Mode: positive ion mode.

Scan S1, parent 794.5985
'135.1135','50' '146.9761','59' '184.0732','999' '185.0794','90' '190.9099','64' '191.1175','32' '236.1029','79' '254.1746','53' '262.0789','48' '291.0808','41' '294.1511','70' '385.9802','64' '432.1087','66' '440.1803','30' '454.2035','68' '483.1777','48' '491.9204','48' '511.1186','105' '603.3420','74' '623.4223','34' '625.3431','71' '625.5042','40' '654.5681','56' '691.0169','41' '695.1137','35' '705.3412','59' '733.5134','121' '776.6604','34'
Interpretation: Tentatively the lipid PC O-38:5 (C46H84NO7P, [M+H]+). A better scan would help confirm this. RT 9.2 min.
Peak formulas, by exact mass: 184.0732 = C5H15NO4P+; 236.1029 = C9H19NO4P+; 254.1746 = C14H24NO3+; 294.1511 = C19H20NO2+

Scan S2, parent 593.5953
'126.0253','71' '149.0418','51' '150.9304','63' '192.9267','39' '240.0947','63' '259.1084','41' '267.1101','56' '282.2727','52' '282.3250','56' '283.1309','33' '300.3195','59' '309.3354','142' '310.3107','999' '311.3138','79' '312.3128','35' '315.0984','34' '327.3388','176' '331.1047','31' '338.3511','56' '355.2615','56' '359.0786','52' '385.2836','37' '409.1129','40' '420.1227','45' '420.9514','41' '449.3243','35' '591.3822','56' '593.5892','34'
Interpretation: C38H77N2O2+; most likely C38H76N2O2 as [M+H]+. No structure assigned. RT 9.4 min.
Ranked candidates for C38H76N2O2 [M+H]+: CCCCCCCCCCCCCCCCCC(=O)NCCNC(=O)CCCCCCCCCCCCCCCCC: 0.38; CC(C)CCCCCCCCCCCCCCC(=O)NCCNC(=O)CCCCCCCCCCCCCCC(C)C: 0.07; other: 0.55
Peak formulas, by exact mass: 310.3107 = C20H40NO+; 327.3388 = C20H43N2O+

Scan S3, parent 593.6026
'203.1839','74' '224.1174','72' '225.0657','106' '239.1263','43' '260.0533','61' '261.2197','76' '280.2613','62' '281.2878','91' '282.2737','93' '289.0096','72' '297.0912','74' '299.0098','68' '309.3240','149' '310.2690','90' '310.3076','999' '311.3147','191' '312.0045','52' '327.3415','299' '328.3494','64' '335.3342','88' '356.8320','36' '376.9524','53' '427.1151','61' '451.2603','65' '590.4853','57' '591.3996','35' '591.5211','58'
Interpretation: Ion formula probably C38H77N2O2+. A better scan would help confirm this. RT 9.4 min.

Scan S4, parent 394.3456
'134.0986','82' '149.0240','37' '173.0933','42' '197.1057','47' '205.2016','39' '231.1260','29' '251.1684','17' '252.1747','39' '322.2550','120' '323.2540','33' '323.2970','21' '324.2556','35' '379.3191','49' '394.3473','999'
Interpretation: [M+H]+ of C28H43N; best candidate, uncertain: DODPA, CC(C)(C)CC(C)(C)c1ccc(Nc2ccc(C(C)(C)CC(C)(C)C)cc2)cc1. RT 9.0 min.

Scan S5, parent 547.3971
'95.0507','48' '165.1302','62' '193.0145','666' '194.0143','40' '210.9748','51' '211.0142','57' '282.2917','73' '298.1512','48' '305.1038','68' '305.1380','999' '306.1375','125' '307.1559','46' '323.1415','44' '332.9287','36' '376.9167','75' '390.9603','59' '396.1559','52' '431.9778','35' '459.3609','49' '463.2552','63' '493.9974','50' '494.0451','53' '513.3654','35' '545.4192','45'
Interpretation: C33H55O6+; most likely C33H54O6 as [M+H]+. No structure assigned. A better scan would help confirm this. RT 9.9 min.
Ranked candidates for C33H54O6 [M+H]+: trioctyl benzene-1,2,4-tricarboxylate, CCCCCCCCOC(=O)c1ccc(C(=O)OCCCCCCCC)c(C(=O)OCCCCCCCC)c1: 0.35; Tris(2-ethylhexyl)trimellitate, CCCCC(CC)COC(=O)c1ccc(C(=O)OCC(CC)CCCC)c(C(=O)OCC(CC)CCCC)c1: 0.23; other: 0.42
Peak formulas, by exact mass: 193.0145 = C9H5O5+; 305.1380 = C17H21O5+; 307.1559 = C17H23O5+

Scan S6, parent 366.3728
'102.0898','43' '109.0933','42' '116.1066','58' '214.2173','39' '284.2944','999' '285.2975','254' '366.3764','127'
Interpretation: Tentatively N-cyclohexyloctadecanamide, CCCCCCCCCCCCCCCCCC(=O)NC1CCCCC1 or a related isomer (C24H47NO, [M+H]+). A better scan would help confirm this. RT 8.8 min.
Ranked candidates for C24H47NO [M+H]+: N-cyclohexyloctadecanamide, CCCCCCCCCCCCCCCCCC(=O)NC1CCCCC1: 0.60; other: 0.40
Peak formulas, by exact mass: 116.1066 = C6H14NO+; 284.2944 = C18H38NO+ (loss of C6H10); 366.3764 = precursor

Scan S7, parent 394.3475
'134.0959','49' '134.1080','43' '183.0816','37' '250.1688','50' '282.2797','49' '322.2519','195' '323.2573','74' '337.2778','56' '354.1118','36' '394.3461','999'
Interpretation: [M+H]+ of C28H43N; best candidate, uncertain: DODPA, CC(C)(C)CC(C)(C)c1ccc(Nc2ccc(C(C)(C)CC(C)(C)C)cc2)cc1. RT 9.1 min.
Ranked candidates for C28H43N [M+H]+: DODPA, CC(C)(C)CC(C)(C)c1ccc(Nc2ccc(C(C)(C)CC(C)(C)C)cc2)cc1: 0.57; other: 0.43
Peak formulas, by exact mass: 134.0959 = C9H12N+; 322.2519 = C23H32N+ (loss of C5H12); 394.3461 = precursor

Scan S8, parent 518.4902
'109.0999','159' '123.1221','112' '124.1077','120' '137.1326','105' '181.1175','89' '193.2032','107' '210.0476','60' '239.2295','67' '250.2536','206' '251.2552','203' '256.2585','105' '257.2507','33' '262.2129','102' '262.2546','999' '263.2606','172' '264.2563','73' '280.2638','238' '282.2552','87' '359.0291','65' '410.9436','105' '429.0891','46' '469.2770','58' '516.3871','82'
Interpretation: Likely the lipid Cer 34:2;O2 (C34H65NO3, [M+H-H2O]+). RT 9.6 min.
Peak formulas, by exact mass: 109.0999 = C8H13+; 137.1326 = C10H17+; 250.2536 = C17H32N+; 262.2546 = C18H32N+; 280.2638 = C18H34NO+

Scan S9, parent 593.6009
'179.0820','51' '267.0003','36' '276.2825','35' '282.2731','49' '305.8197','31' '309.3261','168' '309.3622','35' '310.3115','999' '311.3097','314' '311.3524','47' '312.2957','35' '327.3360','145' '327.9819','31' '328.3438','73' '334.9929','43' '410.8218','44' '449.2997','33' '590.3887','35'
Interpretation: Tentatively CCCCCCCCCCCCCCCCCC(=O)NCCNC(=O)CCCCCCCCCCCCCCCCC or a related isomer (C38H76N2O2, [M+H]+). A better scan would help confirm this. RT 9.4 min.
Ranked candidates for C38H76N2O2 [M+H]+: CCCCCCCCCCCCCCCCCC(=O)NCCNC(=O)CCCCCCCCCCCCCCCCC: 0.53; CC(C)CCCCCCCCCCCCCCC(=O)NCCNC(=O)CCCCCCCCCCCCCCC(C)C: 0.04; other: 0.43
Peak formulas, by exact mass: 309.3261 = C20H41N2+; 310.3115 = C20H40NO+; 327.3360 = C20H43N2O+

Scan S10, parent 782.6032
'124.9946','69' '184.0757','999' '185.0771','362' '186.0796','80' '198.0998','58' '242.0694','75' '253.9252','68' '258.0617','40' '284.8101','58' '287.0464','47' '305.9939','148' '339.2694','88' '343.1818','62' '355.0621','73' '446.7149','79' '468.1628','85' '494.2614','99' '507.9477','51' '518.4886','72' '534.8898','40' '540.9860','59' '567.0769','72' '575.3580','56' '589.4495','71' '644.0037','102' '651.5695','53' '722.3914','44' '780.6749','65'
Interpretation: Ion formula probably C45H85NO7P+. RT 8.4 min.
Peak formulas, by exact mass: 184.0757 = C12H10NO+; 339.2694 = C24H35O+

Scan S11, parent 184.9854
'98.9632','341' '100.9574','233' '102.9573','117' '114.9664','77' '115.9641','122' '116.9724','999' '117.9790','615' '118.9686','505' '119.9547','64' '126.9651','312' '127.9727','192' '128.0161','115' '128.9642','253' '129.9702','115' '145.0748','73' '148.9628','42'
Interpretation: Likely inorganic or metal-containing ion. RT 10.3 min.

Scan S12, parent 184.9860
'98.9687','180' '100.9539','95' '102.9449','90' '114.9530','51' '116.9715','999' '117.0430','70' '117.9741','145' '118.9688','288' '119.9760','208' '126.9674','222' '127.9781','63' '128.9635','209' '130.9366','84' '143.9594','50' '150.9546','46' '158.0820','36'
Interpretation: Likely inorganic or metal-containing ion. RT 10.3 min.

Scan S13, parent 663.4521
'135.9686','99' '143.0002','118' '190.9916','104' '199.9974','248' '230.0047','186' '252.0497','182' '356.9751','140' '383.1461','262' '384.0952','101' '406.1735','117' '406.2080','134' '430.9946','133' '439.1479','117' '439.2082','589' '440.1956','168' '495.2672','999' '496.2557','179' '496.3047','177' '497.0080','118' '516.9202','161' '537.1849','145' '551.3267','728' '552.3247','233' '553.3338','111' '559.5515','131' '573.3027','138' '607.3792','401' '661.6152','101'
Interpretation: Composition C42H64O4P+; not identified further. Much of the strong signal is not assigned to this ion. RT 10.4 min.

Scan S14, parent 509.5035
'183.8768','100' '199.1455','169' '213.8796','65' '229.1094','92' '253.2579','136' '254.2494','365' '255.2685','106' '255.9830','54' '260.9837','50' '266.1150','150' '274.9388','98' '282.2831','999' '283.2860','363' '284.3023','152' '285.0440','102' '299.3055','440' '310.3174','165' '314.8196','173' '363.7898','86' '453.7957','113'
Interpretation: Composition C32H65N2O2+; not identified further. A better scan would help confirm this. RT 9.7 min.

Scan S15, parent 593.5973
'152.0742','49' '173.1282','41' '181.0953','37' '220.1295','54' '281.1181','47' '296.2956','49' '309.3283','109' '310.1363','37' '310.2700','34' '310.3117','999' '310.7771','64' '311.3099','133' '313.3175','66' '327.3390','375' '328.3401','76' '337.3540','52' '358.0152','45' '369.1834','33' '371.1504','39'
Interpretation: C38H77N2O2+; most likely C38H76N2O2 as [M+H]+. No structure assigned. A better scan would help confirm this. RT 9.5 min.
Ranked candidates for C38H76N2O2 [M+H]+: CCCCCCCCCCCCCCCCCC(=O)NCCNC(=O)CCCCCCCCCCCCCCCCC: 0.27; CC(C)CCCCCCCCCCCCCCC(=O)NCCNC(=O)CCCCCCCCCCCCCCC(C)C: 0.07; other: 0.66
Peak formulas, by exact mass: 173.1282 = C8H17N2O2+; 296.2956 = C19H38NO+; 309.3283 = C20H41N2+; 310.3117 = C20H40NO+; 327.3390 = C20H43N2O+

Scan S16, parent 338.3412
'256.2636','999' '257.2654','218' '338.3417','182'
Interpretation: C22H44NO+; most likely C22H43NO as [M+H]+. No structure assigned. A better scan would help confirm this. RT 8.3 min.
Ranked candidates for C22H43NO [M+H]+: N-cyclohexylhexadecanamide, CCCCCCCCCCCCCCCC(=O)NC1CCCCC1: 0.31; other: 0.69
Peak formulas, by exact mass: 256.2636 = C16H34NO+ (loss of C6H10); 338.3417 = precursor

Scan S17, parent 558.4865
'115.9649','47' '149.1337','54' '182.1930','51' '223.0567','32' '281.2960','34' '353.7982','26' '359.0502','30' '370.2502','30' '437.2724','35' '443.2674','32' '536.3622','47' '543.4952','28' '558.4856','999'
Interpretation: Ion formula probably C34H65NNaO3+. This ion alone may not settle the call. RT 9.6 min.

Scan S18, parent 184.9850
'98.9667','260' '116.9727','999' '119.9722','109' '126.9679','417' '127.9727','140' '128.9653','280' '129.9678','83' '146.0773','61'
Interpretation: Likely inorganic or metal-containing ion. RT 10.2 min.

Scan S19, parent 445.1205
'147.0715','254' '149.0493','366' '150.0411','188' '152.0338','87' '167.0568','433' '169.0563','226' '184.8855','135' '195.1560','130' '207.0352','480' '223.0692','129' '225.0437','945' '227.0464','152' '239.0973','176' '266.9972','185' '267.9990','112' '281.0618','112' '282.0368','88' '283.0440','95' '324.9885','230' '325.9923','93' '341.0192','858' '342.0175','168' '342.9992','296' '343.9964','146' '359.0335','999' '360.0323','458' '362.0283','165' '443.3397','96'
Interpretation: Likely siloxane background ion. RT 8.7 min.

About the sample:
Instrument: maXis
Method: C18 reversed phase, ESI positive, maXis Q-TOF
Run type: blank
Data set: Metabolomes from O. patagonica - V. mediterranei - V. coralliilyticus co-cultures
